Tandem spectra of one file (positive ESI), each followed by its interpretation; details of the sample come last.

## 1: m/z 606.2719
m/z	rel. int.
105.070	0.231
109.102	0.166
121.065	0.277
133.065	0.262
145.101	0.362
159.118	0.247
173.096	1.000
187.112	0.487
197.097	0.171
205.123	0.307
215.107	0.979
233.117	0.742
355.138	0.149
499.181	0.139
Small ions: 145.101 C11H13+, 121.065 C8H9O+, 109.102 C8H13+, 105.070 C8H9+. Ranked ion formulas (unconfirmed): C34H40NO9+ 0.08. Elutes at 3.3 min.

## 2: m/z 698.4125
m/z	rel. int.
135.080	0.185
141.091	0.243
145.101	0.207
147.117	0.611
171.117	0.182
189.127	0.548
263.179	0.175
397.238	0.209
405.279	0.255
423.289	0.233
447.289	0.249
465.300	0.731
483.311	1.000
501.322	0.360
Fragment formulas: 501.322 C30H45O6+, 189.127 C13H17O+, 147.117 C11H15+, 145.101 C11H13+, 141.091 C8H13O2+, 135.080 C9H11O+. Ion formula C36H60NO12+; adduct and structure open. Estimated probability 0.99. Elutes at 3.3 min.

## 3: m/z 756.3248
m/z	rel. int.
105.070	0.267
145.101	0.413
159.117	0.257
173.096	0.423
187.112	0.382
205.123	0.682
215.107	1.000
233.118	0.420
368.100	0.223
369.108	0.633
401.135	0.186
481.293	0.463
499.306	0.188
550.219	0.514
Small ions: 159.117 C12H15+, 145.101 C11H13+, 105.070 C8H9+. Elutes at 3.5 min.

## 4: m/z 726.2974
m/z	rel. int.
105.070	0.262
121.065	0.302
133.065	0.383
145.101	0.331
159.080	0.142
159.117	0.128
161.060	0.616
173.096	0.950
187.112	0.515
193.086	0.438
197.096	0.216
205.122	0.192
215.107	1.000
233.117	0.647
Ranked ion formulas (unconfirmed): C34H48NO16+ 0.81. If right, neutral C34H44O16, [M+NH4]+. Under C34H48NO16+: main product ions: 233.117 C14H17O3+, 215.107 C14H15O2+, 193.086 C11H13O3+, 187.112 C13H15O+, 173.096 C12H13O+, 161.060 C10H9O2+. Elutes at 3.3 min.

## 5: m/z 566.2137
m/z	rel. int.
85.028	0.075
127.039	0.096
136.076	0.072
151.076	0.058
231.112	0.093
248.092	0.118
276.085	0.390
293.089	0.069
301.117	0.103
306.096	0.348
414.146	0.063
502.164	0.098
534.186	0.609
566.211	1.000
Losses from the precursor: CH4O to 534.186. Small ions: 136.076 C8H10NO+, 127.039 C6H7O3+, 85.028 C4H5O2+. Ranked ion formulas (unconfirmed): C29H32N3O9+ 0.17. Elutes at 3.4 min.

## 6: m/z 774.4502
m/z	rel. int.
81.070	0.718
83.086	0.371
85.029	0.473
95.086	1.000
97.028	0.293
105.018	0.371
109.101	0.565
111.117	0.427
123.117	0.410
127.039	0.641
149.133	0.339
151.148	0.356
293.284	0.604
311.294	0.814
Small ions: 127.039 C6H7O3+, 109.101 C8H13+, 95.086 C7H11+, 85.029 C4H5O2+, 81.070 C6H9+. Elutes at 3.3 min.

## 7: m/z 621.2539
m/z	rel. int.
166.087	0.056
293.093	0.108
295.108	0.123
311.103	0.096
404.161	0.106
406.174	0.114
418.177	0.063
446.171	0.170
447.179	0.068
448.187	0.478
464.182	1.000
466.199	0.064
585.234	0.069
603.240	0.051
Small ions: 166.087 C9H12NO2+. Elutes at 3.2 min.

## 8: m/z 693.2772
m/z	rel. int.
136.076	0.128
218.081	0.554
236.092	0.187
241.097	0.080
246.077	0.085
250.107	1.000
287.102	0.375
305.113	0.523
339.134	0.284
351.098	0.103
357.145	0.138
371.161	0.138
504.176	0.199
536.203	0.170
Ion formula probably C35H41N4O11+. This ion alone may not settle the call. Estimated probability 0.69. Elutes at 3.4 min.

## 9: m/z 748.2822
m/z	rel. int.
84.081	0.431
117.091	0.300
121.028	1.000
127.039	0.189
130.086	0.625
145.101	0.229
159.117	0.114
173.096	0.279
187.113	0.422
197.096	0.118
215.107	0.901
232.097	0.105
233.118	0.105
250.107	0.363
Ranked ion formulas (unconfirmed): C36H46NO16+ 0.70. Under C36H46NO16+: assigned ions: 215.107 C14H15O2+, 121.028 C7H5O2+. Elutes at 3.5 min.

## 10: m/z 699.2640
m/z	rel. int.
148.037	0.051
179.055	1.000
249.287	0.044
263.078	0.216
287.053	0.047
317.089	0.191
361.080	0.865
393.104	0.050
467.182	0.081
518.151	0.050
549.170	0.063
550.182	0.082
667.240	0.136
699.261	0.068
Ion formula probably C35H40N4NaO10+. This ion alone may not settle the call. Estimated probability 0.90. Elutes at 3.6 min.

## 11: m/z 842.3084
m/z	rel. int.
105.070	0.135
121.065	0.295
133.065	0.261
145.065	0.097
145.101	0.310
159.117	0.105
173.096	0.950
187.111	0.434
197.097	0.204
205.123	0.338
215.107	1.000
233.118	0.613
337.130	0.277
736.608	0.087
Peaks explained: 233.118 C14H17O3+, 215.107 C14H15O2+, 187.111 C13H15O+, 173.096 C12H13O+. Ion formula probably C38H52NO20+. Estimated probability 0.51. Elutes at 3.3 min.

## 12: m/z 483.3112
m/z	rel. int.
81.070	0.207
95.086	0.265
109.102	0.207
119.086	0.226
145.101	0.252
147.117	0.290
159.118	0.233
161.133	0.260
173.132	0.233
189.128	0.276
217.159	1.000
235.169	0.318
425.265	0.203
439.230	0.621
Peaks explained: 235.169 C15H23O2+, 217.159 C15H21O+. Ion formula probably C30H43O5+. Estimated probability 0.78. Elutes at 3.3 min.

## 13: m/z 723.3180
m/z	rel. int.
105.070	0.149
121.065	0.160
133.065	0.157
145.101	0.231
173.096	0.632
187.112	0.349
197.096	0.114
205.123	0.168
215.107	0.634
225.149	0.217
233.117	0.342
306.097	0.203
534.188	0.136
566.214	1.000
Small ions: 145.101 C11H13+, 121.065 C8H9O+, 105.070 C8H9+. Elutes at 3.6 min.

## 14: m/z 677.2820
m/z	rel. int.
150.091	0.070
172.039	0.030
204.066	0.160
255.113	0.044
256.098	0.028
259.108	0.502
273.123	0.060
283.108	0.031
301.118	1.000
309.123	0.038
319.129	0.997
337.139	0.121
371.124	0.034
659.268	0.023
Ion formula probably C35H41N4O10+. This scan alone may not settle the call. Estimated probability 0.88. Elutes at 3.5 min.

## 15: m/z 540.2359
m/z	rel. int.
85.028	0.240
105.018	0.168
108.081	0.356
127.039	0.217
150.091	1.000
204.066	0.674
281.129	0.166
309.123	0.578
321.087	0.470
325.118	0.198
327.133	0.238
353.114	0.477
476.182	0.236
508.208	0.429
Losses from the precursor: CH4O to 508.208. Small ions: 150.091 C9H12NO+, 127.039 C6H7O3+, 108.081 C7H10N+, 105.018 C3H5O4+, 85.028 C4H5O2+. Elutes at 3.5 min.

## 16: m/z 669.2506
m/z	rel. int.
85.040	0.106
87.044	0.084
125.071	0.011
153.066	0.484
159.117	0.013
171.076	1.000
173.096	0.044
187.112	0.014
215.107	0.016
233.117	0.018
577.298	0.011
Small ions: 171.076 C7H11N2O3+, 153.066 C7H9N2O2+, 87.044 C4H7O2+, 85.040 C3H5N2O+. Ranked ion formulas (unconfirmed): C30H41N2O15+ 0.27. Elutes at 3.3 min.

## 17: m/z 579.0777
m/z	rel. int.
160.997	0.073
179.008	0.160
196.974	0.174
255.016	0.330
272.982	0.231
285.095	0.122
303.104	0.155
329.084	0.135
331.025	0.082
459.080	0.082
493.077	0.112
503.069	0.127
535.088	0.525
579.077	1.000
Losses from the precursor: CO2 to 535.088, C3H2O3 to 493.077. Elutes at 3.3 min.

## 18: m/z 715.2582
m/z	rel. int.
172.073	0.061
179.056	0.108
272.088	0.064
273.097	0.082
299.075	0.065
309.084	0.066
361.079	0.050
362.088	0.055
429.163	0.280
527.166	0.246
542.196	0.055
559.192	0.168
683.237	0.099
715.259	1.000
Ion formula probably C35H40N4NaO11+. Estimated probability 0.50. Elutes at 3.4 min.

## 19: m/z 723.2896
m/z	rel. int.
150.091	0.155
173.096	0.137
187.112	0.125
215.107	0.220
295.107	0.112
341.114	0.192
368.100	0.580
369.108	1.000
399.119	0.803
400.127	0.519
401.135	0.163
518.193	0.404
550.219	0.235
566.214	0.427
Small ions: 150.091 C9H12NO+. Elutes at 3.6 min.

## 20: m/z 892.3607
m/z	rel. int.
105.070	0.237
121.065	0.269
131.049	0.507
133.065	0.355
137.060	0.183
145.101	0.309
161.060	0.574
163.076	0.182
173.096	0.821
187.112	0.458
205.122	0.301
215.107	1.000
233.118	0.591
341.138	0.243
Ion formula probably C43H58NO19+. This scan alone may not settle the call. Estimated probability 0.79. Elutes at 3.3 min.

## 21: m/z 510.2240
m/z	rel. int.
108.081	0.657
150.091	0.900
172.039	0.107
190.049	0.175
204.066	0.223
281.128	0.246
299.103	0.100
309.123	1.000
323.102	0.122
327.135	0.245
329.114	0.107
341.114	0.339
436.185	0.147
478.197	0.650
Losses from the precursor: CH4O to 478.197. Peaks explained: 478.197 C26H28N3O6+, 309.123 C18H17N2O3+, 150.091 C9H12NO+, 108.081 C7H10N+. Ion formula probably C27H32N3O7+. Estimated probability 0.85. Elutes at 3.6 min.

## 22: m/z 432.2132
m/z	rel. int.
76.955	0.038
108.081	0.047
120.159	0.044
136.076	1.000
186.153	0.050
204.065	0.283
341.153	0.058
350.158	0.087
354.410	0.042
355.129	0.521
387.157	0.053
Small ions: 136.076 C8H10NO+. Ranked ion formulas (unconfirmed): C22H30N3O6+ 0.50. Elutes at 3.5 min.

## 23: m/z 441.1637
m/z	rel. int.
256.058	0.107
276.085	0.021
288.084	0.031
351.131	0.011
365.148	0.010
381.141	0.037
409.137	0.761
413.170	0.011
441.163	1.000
Losses from the precursor: CH4O to 409.137. Fragments: 409.137 C20H22N2NaO6+, 381.141 C19H22N2NaO5+, 256.058 C12H11NNaO4+. Ion formula probably C21H26N2NaO7+. Estimated probability 0.51. Elutes at 3.2 min.
Ranked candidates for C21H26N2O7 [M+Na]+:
  COC(=O)NCCc1cc(OC)c(OC)cc1NC(=O)c1ccc(OC)c(OC)c1, p=0.20
  not listed, p=0.80

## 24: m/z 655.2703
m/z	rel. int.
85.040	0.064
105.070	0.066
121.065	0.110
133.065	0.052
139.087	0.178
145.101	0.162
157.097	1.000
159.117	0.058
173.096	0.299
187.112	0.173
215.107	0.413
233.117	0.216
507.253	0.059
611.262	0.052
Small ions: 157.097 C7H13N2O2+, 145.101 C11H13+, 139.087 C7H11N2O+, 121.065 C8H9O+, 105.070 C8H9+. Elutes at 3.3 min.

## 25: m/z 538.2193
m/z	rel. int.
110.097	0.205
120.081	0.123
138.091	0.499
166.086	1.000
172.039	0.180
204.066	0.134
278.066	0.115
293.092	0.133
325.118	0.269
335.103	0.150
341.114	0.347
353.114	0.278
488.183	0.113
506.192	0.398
Losses from the precursor: CH4O to 506.192. Assigned ions: 506.192 C27H28N3O7+, 353.114 C19H17N2O5+, 341.114 C18H17N2O5+, 325.118 C18H17N2O4+, 166.086 C9H12NO2+, 138.091 C8H12NO+. Likely formula C28H31N3O8 ([M+H]+, ion C28H32N3O8+). Estimated probability 0.82. Elutes at 3.1 min.

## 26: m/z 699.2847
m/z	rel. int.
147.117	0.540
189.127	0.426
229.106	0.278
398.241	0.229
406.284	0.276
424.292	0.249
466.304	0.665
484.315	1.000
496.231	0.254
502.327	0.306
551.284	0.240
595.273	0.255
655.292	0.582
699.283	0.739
Small ions: 147.117 C11H15+. Elutes at 3.3 min.

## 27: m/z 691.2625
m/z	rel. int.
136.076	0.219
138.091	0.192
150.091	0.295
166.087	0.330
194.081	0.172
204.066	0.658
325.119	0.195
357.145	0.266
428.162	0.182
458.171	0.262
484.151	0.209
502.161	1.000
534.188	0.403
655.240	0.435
Losses from the precursor: 2 H2O to 655.240. Small ions: 166.087 C9H12NO2+, 150.091 C9H12NO+, 138.091 C8H12NO+, 136.076 C8H10NO+. Elutes at 3.2 min.

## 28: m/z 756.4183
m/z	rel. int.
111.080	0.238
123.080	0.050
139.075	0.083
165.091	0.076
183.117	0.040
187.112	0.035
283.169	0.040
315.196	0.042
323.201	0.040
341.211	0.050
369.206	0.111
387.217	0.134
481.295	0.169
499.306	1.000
Fragments: 499.306 C30H43O6+, 387.217 C23H31O5+, 369.206 C23H29O4+, 165.091 C10H13O2+, 139.075 C8H11O2+, 111.080 C7H11O+. Likely formula C38H58O14 ([M+NH4]+, ion C38H62NO14+). Estimated probability 0.72. Elutes at 3.2 min.
Ranked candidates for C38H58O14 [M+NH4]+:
  CC(=O)OC(C)(C)C=CC(=O)C(C)(O)C1C(O)CC2(C)C3C(O)C=C4C(CC(OC5OC(CO)C(O)C(O)C5O)C(O)C4(C)C)C3(C)C(=O)CC12C (in silico), p=0.10
  not listed, p=0.90

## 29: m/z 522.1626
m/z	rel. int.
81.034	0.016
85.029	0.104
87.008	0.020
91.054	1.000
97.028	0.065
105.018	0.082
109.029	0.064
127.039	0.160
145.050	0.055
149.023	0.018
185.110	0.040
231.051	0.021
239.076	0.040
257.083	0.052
Small ions: 127.039 C6H7O3+, 105.018 C3H5O4+, 97.028 C5H5O2+, 91.054 C7H7+, 85.029 C4H5O2+. Ranked ion formulas (unconfirmed): C24H28NO12+ 0.37. Elutes at 3.6 min.

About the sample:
Organism: Cucumis melo
Mass spectrometer: Q Exactive
Treatment: uninoculated control
Material: leaf 5
Data set: bacterized plants
